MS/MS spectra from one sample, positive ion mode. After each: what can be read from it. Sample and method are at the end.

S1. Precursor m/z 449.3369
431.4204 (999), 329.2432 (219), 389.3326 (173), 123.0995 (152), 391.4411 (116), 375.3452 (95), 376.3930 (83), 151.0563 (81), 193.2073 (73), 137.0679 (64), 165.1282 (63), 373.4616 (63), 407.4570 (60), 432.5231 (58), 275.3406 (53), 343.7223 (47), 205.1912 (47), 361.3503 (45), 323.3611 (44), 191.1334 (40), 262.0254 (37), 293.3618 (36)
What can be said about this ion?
Composition C26H45N2O4+; not identified further. A better scan would help confirm this. It comes off at 43.7 min.

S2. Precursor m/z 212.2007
212.2008 (999) C13H26NO+ precursor, 153.1388 (21), 141.1271 (18) C9H17O+ loss of C4H9N, 100.1119 (17) C6H14N+ loss of C7H12O, 119.0603 (13), 154.1593 (10) C10H20N+ loss of C3H6O, 94.0650 (10) C6H8N+ loss of C7H18O, 166.1232 (9), 126.1280 (9) C8H16N+ loss of C5H10O, 195.0911 (9), 140.1431 (7) C9H18N+ loss of C4H8O, 123.1165 (7) C9H15+ loss of C4H11NO, 152.1427 (7) C10H18N+ loss of C3H8O, 155.1430 (7), 180.1385 (6), 167.9904 (6)
Annotation?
Likely formula C13H25NO ([M+H]+, ion C13H26NO+). It comes off at 44.9 min.

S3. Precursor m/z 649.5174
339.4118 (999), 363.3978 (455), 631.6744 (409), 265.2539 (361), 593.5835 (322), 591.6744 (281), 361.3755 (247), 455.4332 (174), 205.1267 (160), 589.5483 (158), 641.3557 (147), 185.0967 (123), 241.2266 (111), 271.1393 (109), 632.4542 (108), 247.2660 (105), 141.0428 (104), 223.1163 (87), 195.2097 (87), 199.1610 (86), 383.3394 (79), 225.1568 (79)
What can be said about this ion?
Tentative composition C41H70NaO4+. Another ion of the same compound would help confirm this. Some main peaks are unassigned, so the spectrum may be mixed. It comes off at 44.9 min.

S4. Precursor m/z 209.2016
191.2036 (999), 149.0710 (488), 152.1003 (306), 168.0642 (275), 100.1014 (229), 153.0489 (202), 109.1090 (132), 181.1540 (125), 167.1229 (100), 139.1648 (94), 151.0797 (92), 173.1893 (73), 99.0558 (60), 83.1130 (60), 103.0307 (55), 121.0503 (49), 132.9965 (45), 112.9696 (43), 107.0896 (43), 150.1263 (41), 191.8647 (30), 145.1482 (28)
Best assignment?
No confident formula. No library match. It comes off at 43.3 min.

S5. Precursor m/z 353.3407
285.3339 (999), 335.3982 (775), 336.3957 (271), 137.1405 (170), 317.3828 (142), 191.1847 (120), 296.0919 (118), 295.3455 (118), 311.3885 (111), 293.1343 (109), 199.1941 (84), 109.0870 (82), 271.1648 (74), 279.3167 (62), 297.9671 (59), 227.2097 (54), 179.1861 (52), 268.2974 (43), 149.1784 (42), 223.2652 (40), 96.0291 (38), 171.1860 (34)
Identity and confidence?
Composition C23H45O2+; not identified further. A better scan would help confirm this. Some main peaks are unassigned, so the spectrum may be mixed. It comes off at 45.1 min.

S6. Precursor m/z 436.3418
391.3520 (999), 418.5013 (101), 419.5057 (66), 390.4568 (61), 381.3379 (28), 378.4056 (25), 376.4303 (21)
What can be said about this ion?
Tentative composition C26H46NO4+. Some main peaks are unassigned, so the spectrum may be mixed. It comes off at 45.3 min.

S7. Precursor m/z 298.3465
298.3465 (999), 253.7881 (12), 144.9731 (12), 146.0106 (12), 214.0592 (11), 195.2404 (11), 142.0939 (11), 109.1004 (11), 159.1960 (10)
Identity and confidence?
Tentative composition C20H44N+. It comes off at 44.5 min.

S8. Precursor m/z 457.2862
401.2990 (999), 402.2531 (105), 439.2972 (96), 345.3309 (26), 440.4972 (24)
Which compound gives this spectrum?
Tentative composition C28H42O3P+. A better scan would help confirm this. It comes off at 43.0 min.

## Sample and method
Organism or sample type: Homo sapiens
Instrument: LTQ Orbitrap Velos
Treatment: mock infection (no virus)
Time: 0 h
Method: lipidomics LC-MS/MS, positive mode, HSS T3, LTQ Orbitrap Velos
Material: primary lung fibroblasts
Project: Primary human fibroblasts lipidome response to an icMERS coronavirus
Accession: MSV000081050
